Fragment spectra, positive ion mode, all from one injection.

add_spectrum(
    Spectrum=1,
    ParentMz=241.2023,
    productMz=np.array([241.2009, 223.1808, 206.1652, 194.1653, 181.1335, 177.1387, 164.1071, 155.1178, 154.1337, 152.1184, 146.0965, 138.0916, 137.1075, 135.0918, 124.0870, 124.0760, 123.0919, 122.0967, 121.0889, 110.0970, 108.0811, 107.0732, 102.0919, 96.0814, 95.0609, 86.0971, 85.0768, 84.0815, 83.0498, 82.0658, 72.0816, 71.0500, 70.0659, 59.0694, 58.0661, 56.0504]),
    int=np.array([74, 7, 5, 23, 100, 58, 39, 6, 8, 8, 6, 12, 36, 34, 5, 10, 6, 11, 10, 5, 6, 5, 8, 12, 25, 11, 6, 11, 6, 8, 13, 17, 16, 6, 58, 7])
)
Small ions: 152.1184 C8H14N3+, 137.1075 C8H13N2+, 124.0870 C6H10N3+, 123.0919 C7H11N2+, 110.0970 C7H12N+, 108.0811 C7H10N+, 102.0919 C5H12NO+, 96.0814 C6H10N+, 95.0609 C5H7N2+, 86.0971 C5H12N+, 85.0768 C4H9N2+, 84.0815 C5H10N+, 82.0658 C5H8N+, 72.0816 C4H10N+, 70.0659 C4H8N+, 58.0661 C3H8N+, 56.0504 C3H6N+. Possible markers: 70.0659 (proline immonium). The spectrum may be mixed. Observed at 70 s. Collision energy 40.

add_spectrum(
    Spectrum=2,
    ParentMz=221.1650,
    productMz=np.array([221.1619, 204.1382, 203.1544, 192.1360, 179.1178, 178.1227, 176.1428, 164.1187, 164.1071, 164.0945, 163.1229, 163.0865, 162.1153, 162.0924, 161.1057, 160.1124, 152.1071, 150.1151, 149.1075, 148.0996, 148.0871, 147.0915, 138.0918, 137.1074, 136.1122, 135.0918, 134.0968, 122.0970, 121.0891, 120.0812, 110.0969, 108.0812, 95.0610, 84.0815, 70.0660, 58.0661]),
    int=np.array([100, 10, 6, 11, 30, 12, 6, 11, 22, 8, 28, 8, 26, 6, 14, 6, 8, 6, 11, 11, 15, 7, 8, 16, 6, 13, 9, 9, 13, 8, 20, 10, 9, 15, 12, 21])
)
Precursor loses NH3 to 204.1382, H2O to 203.1544, C3H6 to 179.1178, C3H9N to 162.0924. Small ions: 164.1187 C9H14N3+, 160.1124 C11H14N+, 149.1075 C9H13N2+, 148.0871 C8H10N3+, 137.1074 C8H13N2+, 136.1122 C9H14N+, 120.0812 C8H10N+, 110.0969 C7H12N+, 108.0812 C7H10N+, 95.0610 C5H7N2+, 84.0815 C5H10N+, 70.0660 C4H8N+, 58.0661 C3H8N+. Possible markers: 120.0812 (phenylalanine immonium), 84.0815 (lysine or pipecolate immonium), 70.0660 (proline immonium). Observed at 68 s. Collision energy 40.

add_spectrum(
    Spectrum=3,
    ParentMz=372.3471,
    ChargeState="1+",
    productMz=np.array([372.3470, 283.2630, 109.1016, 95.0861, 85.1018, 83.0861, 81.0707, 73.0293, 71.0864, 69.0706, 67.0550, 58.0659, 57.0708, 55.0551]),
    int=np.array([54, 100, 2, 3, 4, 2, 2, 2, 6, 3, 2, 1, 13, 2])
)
The ion is C22H46NO3+. Observed at 77 s. Collision energy 40.

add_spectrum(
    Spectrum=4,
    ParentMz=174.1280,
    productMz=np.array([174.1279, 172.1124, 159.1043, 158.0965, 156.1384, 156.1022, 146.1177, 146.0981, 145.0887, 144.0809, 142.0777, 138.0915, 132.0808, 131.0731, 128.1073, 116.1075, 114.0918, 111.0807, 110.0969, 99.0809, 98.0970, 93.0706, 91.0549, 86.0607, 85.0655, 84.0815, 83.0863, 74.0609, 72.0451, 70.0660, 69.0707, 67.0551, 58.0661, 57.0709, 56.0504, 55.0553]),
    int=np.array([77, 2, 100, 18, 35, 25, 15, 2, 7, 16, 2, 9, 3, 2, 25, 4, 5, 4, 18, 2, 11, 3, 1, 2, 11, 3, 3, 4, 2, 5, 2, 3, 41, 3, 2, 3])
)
C12H16N+; most likely C12H15N as [M+H]+. No structure assigned. (p = 0.75). Observed at 68 s. Collision energy 40.
Peak formulas, by exact mass: 58.0661 C3H8N+ | 70.0660 C4H8N+ | 98.0970 C6H12N+ (loss of C6H4) | 110.0969 C7H12N+ (loss of C5H4) | 144.0809 C10H10N+ (loss of C2H6) | 158.0965 C11H12N+ (loss of CH4) | 159.1043 C11H13N+• | 174.1279 C12H16N+ precursor
Chance of each structure for C12H15N [M+H]+: 2,3,3,5-tetramethylindole, CC1=Nc2ccc(C)cc2C1(C)C (0.10) | not listed (0.90)

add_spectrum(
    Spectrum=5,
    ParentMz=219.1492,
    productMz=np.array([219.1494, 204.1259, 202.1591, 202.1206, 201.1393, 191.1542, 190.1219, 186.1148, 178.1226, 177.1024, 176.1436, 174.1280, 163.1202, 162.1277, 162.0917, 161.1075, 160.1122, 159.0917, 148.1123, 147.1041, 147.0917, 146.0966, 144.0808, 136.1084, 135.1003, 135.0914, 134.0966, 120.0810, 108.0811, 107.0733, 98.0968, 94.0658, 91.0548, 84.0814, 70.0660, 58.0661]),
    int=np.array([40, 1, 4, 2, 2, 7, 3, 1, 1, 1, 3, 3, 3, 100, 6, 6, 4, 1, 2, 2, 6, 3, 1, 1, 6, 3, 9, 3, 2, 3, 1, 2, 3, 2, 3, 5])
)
C13H19N2O+; most likely C13H18N2O as [M+H]+. No structure assigned. (p = 0.83) The spectrum may be mixed. Observed at 74 s. Collision energy 40.
Peak formulas, by exact mass: 58.0661 C3H8N+ | 147.0917 C9H11N2+ (loss of C4H8O) | 161.1075 C10H13N2+ (loss of C3H6O) | 162.0917 C10H12NO+ (loss of C3H7N) | 162.1277 C11H16N+ (loss of C2H3NO) | 219.1494 C13H19N2O+ precursor

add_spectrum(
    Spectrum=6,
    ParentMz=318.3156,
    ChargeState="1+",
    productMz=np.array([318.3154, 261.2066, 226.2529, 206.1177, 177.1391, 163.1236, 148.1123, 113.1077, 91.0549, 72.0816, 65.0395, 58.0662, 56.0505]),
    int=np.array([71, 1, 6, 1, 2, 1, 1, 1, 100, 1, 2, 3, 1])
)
Likely Benzalkonium, CCCCCCCCCCCCC[N+](C)(C)Cc1ccccc1 or a close isomer (C22H40N, [M]+). Class: Benzene and substituted derivatives. (p = 0.78). Observed at 70 s. Collision energy 40.
Peak formulas, by exact mass: 91.0549 C7H7+ | 318.3154 C22H40N+ precursor
Chance of each structure for C22H40N [M]+: Benzalkonium, CCCCCCCCCCCCC[N+](C)(C)Cc1ccccc1 (0.78) | not listed (0.22)

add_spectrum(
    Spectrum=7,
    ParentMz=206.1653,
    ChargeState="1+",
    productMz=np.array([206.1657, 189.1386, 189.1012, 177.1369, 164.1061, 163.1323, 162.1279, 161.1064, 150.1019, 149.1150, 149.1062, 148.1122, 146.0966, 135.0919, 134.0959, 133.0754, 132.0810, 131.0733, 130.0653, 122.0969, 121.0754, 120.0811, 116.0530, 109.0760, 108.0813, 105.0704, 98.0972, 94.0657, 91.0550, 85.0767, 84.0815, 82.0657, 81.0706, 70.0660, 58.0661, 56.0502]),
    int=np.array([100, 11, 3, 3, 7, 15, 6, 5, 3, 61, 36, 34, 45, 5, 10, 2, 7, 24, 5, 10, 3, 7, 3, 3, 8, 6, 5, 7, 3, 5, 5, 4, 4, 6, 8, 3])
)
Small ions: 162.1279 C11H16N+, 148.1122 C10H14N+, 146.0966 C10H12N+, 132.0810 C9H10N+, 120.0811 C8H10N+, 108.0813 C7H10N+, 105.0704 C8H9+, 98.0972 C6H12N+, 94.0657 C6H8N+, 91.0550 C7H7+, 85.0767 C4H9N2+, 84.0815 C5H10N+, 82.0657 C5H8N+, 81.0706 C6H9+, 70.0660 C4H8N+, 58.0661 C3H8N+. The spectrum may be mixed. Observed at 70 s. Collision energy 40.

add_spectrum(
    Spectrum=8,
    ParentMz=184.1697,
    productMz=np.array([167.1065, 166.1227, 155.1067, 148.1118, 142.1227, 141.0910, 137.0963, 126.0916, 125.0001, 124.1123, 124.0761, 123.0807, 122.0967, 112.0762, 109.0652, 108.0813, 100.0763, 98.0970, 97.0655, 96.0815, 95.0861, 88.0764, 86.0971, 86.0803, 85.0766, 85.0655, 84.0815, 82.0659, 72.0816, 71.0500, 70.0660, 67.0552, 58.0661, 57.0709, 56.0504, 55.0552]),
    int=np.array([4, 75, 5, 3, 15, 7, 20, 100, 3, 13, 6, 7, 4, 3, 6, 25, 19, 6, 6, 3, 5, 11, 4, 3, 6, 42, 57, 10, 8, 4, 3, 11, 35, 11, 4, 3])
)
Ion formula probably C11H22NO+. This spectrum alone may not be enough to confirm it. (p = 0.64) The spectrum may be mixed. Observed at 70 s. Collision energy 40.
Peak formulas, by exact mass: 57.0709 C4H9+ | 58.0661 C3H8N+ | 67.0552 C5H7+ | 71.0500 C4H7O+ | 72.0816 C4H10N+ | 82.0659 C5H8N+ | 84.0815 C5H10N+ | 85.0655 C5H9O+ (loss of C6H13N) | 88.0764 C4H10NO+ (loss of C7H12) | 95.0861 C7H11+ (loss of C4H11NO) | 97.0655 C6H9O+ (loss of C5H13N) | 98.0970 C6H12N+ (loss of C5H10O) | 100.0763 C5H10NO+ (loss of C6H12) | 124.1123 C8H14N+ (loss of C3H8O) | 126.0916 C7H12NO+ (loss of C4H10) | 142.1227 C8H16NO+ (loss of C3H6)

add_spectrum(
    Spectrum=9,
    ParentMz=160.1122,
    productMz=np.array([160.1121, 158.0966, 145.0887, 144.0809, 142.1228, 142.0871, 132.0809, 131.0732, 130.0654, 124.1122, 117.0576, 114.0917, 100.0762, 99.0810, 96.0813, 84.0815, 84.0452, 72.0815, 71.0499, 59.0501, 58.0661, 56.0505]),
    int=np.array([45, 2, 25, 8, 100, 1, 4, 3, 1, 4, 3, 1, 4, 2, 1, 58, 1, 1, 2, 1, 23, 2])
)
C11H14N+; most likely C11H13N as [M+H]+. No structure assigned. (p = 0.84) The spectrum may be mixed. Observed at 71 s. Collision energy 40.
Peak formulas, by exact mass: 58.0661 C3H8N+ | 84.0815 C5H10N+ (loss of C6H4) | 144.0809 C10H10N+ (loss of CH4) | 145.0887 C10H11N+• | 160.1121 C11H14N+ precursor

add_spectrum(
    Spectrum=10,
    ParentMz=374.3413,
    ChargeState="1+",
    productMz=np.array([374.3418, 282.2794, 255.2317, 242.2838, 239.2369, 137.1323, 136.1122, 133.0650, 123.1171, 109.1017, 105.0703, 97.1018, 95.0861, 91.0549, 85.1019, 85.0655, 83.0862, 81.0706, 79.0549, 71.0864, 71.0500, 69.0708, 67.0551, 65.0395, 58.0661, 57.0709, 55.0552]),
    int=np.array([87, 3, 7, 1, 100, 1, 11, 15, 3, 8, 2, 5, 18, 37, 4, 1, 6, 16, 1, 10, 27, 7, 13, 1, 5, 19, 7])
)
C25H44NO+; most likely C25H44NO as [M]+. No structure assigned. Class: Benzene and substituted derivatives. (p = 0.86). Observed at 58 s. Collision energy 40.
Peak formulas, by exact mass: 55.0552 C4H7+ | 57.0709 C4H9+ | 58.0661 C3H8N+ | 67.0551 C5H7+ | 69.0708 C5H9+ | 71.0500 C4H7O+ | 71.0864 C5H11+ | 81.0706 C6H9+ | 83.0862 C6H11+ | 85.1019 C6H13+ | 91.0549 C7H7+ | 95.0861 C7H11+ | 97.1018 C7H13+ | 109.1017 C8H13+ | 133.0650 C9H9O+ | 136.1122 C9H14N+ | 374.3418 C25H44NO+ precursor
Chance of each structure for C25H44NO [M]+: CCCCCCCCCCCC(=O)CCCC[N+](C)(C)Cc1ccccc1 (in silico) (0.15) | CCCCCCCCCCCCC(=O)CCC[N+](C)(C)Cc1ccccc1 (in silico) (0.06) | not listed (0.79)

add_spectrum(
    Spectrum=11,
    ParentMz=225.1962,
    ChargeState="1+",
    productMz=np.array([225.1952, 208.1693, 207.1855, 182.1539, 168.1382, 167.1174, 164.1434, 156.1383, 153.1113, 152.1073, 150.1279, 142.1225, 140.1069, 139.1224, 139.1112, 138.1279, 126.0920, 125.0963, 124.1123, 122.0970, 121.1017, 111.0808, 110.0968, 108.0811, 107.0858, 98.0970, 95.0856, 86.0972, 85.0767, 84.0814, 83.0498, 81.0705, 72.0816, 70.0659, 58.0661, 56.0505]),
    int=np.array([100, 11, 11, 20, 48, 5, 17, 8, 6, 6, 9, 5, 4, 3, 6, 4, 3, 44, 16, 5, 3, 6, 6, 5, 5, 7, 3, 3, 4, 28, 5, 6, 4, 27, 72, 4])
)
Precursor loses NH3 to 208.1693, H2O to 207.1855. Small ions: 164.1434 C11H18N+, 150.1279 C10H16N+, 138.1279 C9H16N+, 124.1123 C8H14N+, 110.0968 C7H12N+, 108.0811 C7H10N+, 107.0858 C8H11+, 98.0970 C6H12N+, 85.0767 C4H9N2+, 84.0814 C5H10N+, 83.0498 C5H7O+, 81.0705 C6H9+, 72.0816 C4H10N+, 70.0659 C4H8N+, 58.0661 C3H8N+, 56.0505 C3H6N+. Possible markers: 84.0814 (lysine or pipecolate immonium), 70.0659 (proline immonium). Observed at 75 s. Collision energy 40.

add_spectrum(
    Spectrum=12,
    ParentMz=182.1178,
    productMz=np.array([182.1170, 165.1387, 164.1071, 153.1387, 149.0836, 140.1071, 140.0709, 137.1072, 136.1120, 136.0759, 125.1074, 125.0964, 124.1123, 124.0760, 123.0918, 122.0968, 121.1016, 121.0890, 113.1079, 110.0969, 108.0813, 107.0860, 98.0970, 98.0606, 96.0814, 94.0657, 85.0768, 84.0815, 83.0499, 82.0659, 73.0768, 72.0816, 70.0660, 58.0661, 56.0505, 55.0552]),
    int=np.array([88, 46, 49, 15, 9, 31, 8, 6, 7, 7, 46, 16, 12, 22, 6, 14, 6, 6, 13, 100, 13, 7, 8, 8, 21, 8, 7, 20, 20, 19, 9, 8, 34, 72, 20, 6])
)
Precursor loses H2O to 164.1071, C2H2O to 140.1071. Small ions: 137.1072 C8H13N2+, 136.1120 C9H14N+, 125.1074 C7H13N2+, 124.1123 C8H14N+, 123.0918 C7H11N2+, 121.1016 C9H13+, 113.1079 C6H13N2+, 110.0969 C7H12N+, 108.0813 C7H10N+, 107.0860 C8H11+, 98.0970 C6H12N+, 98.0606 C5H8NO+, 96.0814 C6H10N+, 94.0657 C6H8N+, 84.0815 C5H10N+, 83.0499 C5H7O+, 82.0659 C5H8N+, 73.0768 C3H9N2+, 72.0816 C4H10N+, 70.0660 C4H8N+, 58.0661 C3H8N+, 56.0505 C3H6N+, 55.0552 C4H7+. Possible markers: 84.0815 (lysine or pipecolate immonium), 70.0660 (proline immonium). The spectrum may be mixed. Observed at 70 s. Collision energy 40.

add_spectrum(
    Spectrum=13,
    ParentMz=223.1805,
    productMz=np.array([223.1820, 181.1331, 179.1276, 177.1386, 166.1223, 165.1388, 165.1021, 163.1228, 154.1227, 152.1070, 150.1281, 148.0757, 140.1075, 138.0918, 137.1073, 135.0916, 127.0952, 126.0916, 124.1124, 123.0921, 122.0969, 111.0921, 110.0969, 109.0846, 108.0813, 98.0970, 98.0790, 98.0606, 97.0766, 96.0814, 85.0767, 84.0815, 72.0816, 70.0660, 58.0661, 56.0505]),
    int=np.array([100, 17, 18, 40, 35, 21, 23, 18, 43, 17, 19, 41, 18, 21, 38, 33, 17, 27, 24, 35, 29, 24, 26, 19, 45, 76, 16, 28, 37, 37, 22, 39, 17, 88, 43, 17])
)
Ion formula probably C13H23N2O+. Another ion of the same compound would help confirm this. (p = 0.90) The spectrum may be mixed. Observed at 72 s. Collision energy 40.
Peak formulas, by exact mass: 56.0505 C3H6N+ | 58.0661 C3H8N+ | 70.0660 C4H8N+ | 72.0816 C4H10N+ | 84.0815 C5H10N+ | 85.0767 C4H9N2+ | 96.0814 C6H10N+ | 97.0766 C5H9N2+ | 98.0606 C5H8NO+ | 98.0970 C6H12N+ | 108.0813 C7H10N+ | 110.0969 C7H12N+ | 111.0921 C6H11N2+ | 123.0921 C7H11N2+ | 124.1124 C8H14N+ (loss of C5H9NO) | 126.0916 C7H12NO+ (loss of C6H11N) | 137.1073 C8H13N2+ (loss of C5H10O) | 138.0918 C8H12NO+ (loss of C5H11N) | 140.1075 C8H14NO+ (loss of C5H9N) | 150.1281 C10H16N+ (loss of C3H7NO) | 152.1070 C9H14NO+ (loss of C4H9N) | 154.1227 C9H16NO+ (loss of C4H7N) | 165.1388 C10H17N2+ (loss of C3H6O) | 223.1820 C13H23N2O+ precursor

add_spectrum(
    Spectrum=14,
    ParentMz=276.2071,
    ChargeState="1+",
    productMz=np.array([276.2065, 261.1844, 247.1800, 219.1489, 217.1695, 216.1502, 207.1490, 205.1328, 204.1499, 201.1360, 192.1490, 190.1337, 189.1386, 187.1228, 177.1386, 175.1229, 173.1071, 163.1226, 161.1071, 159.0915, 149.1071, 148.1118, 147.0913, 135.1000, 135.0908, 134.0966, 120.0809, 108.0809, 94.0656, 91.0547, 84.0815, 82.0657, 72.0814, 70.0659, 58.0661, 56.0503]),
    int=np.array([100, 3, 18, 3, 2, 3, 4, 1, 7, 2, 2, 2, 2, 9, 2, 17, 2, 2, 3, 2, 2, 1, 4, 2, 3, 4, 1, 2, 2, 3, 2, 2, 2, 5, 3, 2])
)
Small ions: 120.0809 C8H10N+, 108.0809 C7H10N+, 94.0656 C6H8N+, 91.0547 C7H7+, 84.0815 C5H10N+, 82.0657 C5H8N+, 72.0814 C4H10N+, 70.0659 C4H8N+, 58.0661 C3H8N+, 56.0503 C3H6N+. Possible markers: 91.0547 (benzyl or tropylium), 70.0659 (proline immonium). Observed at 78 s. Collision energy 40.

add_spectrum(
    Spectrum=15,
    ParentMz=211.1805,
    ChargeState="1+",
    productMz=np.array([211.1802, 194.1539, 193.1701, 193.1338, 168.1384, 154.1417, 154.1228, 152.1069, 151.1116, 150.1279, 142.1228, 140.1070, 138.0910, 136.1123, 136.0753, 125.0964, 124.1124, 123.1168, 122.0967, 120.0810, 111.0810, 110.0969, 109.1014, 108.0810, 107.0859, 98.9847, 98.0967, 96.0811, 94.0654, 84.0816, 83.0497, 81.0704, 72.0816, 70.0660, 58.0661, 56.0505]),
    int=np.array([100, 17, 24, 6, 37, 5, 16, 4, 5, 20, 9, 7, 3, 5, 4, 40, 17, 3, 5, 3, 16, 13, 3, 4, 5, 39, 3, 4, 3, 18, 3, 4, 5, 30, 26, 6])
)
Ion formula probably C12H23N2O+. (p = 0.88). Observed at 58 s. Collision energy 40.
Peak formulas, by exact mass: 56.0505 C3H6N+ | 58.0661 C3H8N+ | 70.0660 C4H8N+ | 72.0816 C4H10N+ | 81.0704 C6H9+ | 83.0497 C5H7O+ | 84.0816 C5H10N+ | 94.0654 C6H8N+ | 96.0811 C6H10N+ | 98.0967 C6H12N+ | 107.0859 C8H11+ | 108.0810 C7H10N+ | 109.1014 C8H13+ | 110.0969 C7H12N+ | 111.0810 C7H11O+ | 123.1168 C9H15+ (loss of C3H8N2O) | 124.1124 C8H14N+ (loss of C4H9NO) | 125.0964 C8H13O+ (loss of C4H10N2) | 136.1123 C9H14N+ (loss of C3H9NO) | 140.1070 C8H14NO+ (loss of C4H9N) | 142.1228 C8H16NO+ (loss of C4H7N) | 150.1279 C10H16N+ (loss of C2H7NO) | 151.1116 C10H15O+ (loss of C2H8N2) | 152.1069 C9H14NO+ (loss of C3H9N) | 154.1228 C9H16NO+ (loss of C3H7N) | 168.1384 C10H18NO+ (loss of C2H5N) | 193.1701 C12H21N2+ (loss of H2O) | 211.1802 C12H23N2O+ precursor
Chance of each structure for C12H22N2O [M+H]+: 1-propyl-3,6-diazatricyclo[4.3.1.13,8]undecan-9-ol, CCCC12CN3CCN(CC(C3)C1O)C2 (0.18) | 1-propan-2-yl-3,6-diazatricyclo[4.3.1.13,8]undecan-9-ol, CC(C)C12CN3CCN(CC(C3)C1O)C2 (0.07) | CC(C)C12CN3CN(CC(C)(C3)C1O)C2 (0.03) | not listed (0.72)

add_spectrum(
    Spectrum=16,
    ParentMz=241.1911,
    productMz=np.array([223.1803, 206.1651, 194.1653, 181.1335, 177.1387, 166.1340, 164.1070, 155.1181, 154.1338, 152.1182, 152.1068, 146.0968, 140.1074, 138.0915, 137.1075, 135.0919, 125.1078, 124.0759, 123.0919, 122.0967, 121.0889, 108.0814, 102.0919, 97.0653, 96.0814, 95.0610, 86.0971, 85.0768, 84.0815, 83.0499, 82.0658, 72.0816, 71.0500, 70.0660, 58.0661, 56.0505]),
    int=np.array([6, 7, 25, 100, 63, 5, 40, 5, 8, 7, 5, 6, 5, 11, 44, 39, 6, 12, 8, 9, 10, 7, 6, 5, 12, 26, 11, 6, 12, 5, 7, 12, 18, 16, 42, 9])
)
Small ions: 137.1075 C8H13N2+, 125.1078 C7H13N2+, 123.0919 C7H11N2+, 108.0814 C7H10N+, 102.0919 C5H12NO+, 97.0653 C6H9O+, 96.0814 C6H10N+, 95.0610 C5H7N2+, 86.0971 C5H12N+, 85.0768 C4H9N2+, 84.0815 C5H10N+, 82.0658 C5H8N+, 72.0816 C4H10N+, 71.0500 C4H7O+, 70.0660 C4H8N+, 58.0661 C3H8N+, 56.0505 C3H6N+. Possible markers: 70.0660 (proline immonium). The spectrum may be mixed. Observed at 77 s. Collision energy 40.

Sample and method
Sample origin: Mus musculus
Acquired on: Thermo Q Exactive Plus Orbitrap
Study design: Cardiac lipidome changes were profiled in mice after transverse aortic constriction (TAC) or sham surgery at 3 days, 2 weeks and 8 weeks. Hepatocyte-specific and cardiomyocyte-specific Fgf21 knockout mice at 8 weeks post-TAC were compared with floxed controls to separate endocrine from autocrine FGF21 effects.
Sample metadata: genotype: Fgf21 floxed control (wild type); method: positive ion mode, reversed phase C18; time: 8 weeks post-surgery; treatment: sham surgery (control); material: heart
Title: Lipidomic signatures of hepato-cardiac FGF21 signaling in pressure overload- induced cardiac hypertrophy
